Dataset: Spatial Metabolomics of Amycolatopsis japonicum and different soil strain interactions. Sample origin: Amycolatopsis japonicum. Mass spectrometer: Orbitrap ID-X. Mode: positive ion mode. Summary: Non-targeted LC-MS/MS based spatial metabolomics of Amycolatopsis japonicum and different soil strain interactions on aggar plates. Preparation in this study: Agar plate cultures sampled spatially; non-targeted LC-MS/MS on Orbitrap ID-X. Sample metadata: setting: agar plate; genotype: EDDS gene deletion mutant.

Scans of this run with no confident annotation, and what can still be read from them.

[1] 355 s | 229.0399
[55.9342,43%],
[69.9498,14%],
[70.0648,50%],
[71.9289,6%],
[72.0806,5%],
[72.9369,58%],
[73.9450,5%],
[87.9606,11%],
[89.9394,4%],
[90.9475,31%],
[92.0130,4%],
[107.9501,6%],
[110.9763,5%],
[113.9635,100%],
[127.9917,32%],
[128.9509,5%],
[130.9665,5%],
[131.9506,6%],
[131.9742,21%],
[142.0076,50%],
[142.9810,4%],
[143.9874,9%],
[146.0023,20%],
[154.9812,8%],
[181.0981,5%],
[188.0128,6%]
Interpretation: Reads as inorganic or metal-containing ion.

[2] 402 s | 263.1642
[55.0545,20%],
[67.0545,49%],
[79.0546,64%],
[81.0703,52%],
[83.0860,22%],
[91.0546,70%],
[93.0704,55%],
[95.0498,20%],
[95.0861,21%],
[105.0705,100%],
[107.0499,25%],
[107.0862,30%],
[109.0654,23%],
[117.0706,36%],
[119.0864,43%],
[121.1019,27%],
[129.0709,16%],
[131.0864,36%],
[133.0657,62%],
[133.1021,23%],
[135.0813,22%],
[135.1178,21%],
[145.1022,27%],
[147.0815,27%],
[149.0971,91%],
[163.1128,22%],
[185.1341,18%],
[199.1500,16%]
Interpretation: Fragments with one fitting formula: 91.0546 C7H7+, 83.0860 C6H11+, 81.0703 C6H9+, 79.0546 C6H7+, 67.0545 C5H7+, 55.0545 C4H7+. Commonly read as 91.0546 (benzyl or tropylium), though other structures fit.

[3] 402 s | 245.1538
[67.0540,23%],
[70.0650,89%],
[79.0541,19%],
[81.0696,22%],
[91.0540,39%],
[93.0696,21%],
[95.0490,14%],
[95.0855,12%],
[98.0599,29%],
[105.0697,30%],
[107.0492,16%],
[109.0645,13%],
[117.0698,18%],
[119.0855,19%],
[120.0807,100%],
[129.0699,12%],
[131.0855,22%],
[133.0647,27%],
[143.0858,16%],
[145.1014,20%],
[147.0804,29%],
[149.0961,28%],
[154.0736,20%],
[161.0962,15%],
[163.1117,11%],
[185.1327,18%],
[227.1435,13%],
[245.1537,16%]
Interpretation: Precursor loses H2O to 227.1435, C2H4O2 to 185.1327. Fragments with one fitting formula: 163.1117 C11H15O+, 149.0961 C10H13O+, 145.1014 C11H13+, 143.0858 C11H11+, 131.0855 C10H11+, 129.0699 C10H9+, 119.0855 C9H11+, 117.0698 C9H9+, 109.0645 C7H9O+, 107.0492 C7H7O+, 105.0697 C8H9+, 95.0855 C7H11+, 95.0490 C6H7O+, 93.0696 C7H9+, 91.0540 C7H7+, 81.0696 C6H9+, 79.0541 C6H7+, 70.0650 C4H8N+, 67.0540 C5H7+. Commonly read as 91.0540 (benzyl or tropylium), 70.0650 (proline immonium), though other structures fit.

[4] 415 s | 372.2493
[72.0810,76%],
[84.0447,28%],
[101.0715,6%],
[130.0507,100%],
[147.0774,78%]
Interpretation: Fragments with one fitting formula: 84.0447 C4H6NO+, 72.0810 C4H10N+. Commonly read as 84.0447 (glutamate or glutamine fragment), though other structures fit.

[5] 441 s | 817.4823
[101.0707,40%] = C4H9N2O+,
[166.0862,11%] = C9H12NO2+,
[170.1542,23%] = C10H20NO+,
[182.1290,12%] = C9H16N3O+,
[183.1132,24%] = C9H15N2O2+,
[198.1488,59%] = C11H20NO2+,
[200.1392,20%] = C9H18N3O2+,
[210.1239,11%] = C10H16N3O2+,
[211.1081,16%] = C10H15N2O3+,
[228.1345,35%] = C10H18N3O3+,
[245.1603,5%] = C10H21N4O3+,
[326.2081,100%] = C17H24N7+,
[326.2512,4%] = C11H32N7O4+,
[327.2032,10%],
[338.1837,21%],
[339.1673,20%] = C16H19N8O+,
[356.1933,47%] = C15H26N5O5+,
[375.1999,8%] = C18H31O8+,
[393.2157,11%],
[425.2768,59%] = C22H33N8O+,
[438.2363,6%],
[455.2615,11%] = C20H35N6O6+,
[492.2834,11%],
[553.3357,20%] = C30H49O9+,
[620.3334,5%],
[652.4031,20%]
Interpretation: Ion formula probably C40H65N8O10+.

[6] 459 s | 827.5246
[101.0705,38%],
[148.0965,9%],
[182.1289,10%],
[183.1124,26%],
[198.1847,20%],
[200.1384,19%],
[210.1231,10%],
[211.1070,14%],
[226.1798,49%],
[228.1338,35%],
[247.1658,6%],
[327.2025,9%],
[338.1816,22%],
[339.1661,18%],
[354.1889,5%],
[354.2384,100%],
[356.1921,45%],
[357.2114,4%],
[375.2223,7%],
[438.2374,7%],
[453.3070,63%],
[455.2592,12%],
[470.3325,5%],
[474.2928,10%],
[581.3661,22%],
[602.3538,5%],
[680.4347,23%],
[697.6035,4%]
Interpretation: Fragments with one fitting formula: 148.0965 C6H14NO3+, 101.0705 C4H9N2O+.

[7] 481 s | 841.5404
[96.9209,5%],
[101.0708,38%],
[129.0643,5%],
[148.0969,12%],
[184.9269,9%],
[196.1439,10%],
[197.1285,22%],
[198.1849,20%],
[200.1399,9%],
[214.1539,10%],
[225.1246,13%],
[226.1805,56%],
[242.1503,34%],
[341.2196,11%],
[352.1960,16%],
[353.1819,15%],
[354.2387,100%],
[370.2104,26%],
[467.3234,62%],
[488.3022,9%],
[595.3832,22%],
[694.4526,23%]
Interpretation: Fragments with one fitting formula: 148.0969 C6H14NO3+, 101.0708 C4H9N2O+.

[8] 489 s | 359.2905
[70.0649,40%] = C4H8N+,
[115.0864,100%] = C5H11N2O+,
[116.0704,12%] = C5H10NO2+
Interpretation: [M+H]+ of C19H38N2O4; a weak lead is 3-hydroxytetradecanoyl ornithine, CCCCCCCCCCCC(O)CC(=O)NC(CCCN)C(=O)O or something close to it. Likely class: Carboxylic acids and derivatives.
Chance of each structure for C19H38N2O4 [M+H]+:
- 3-hydroxytetradecanoyl ornithine, CCCCCCCCCCCC(O)CC(=O)NC(CCCN)C(=O)O (69%)
- none of these (31%)
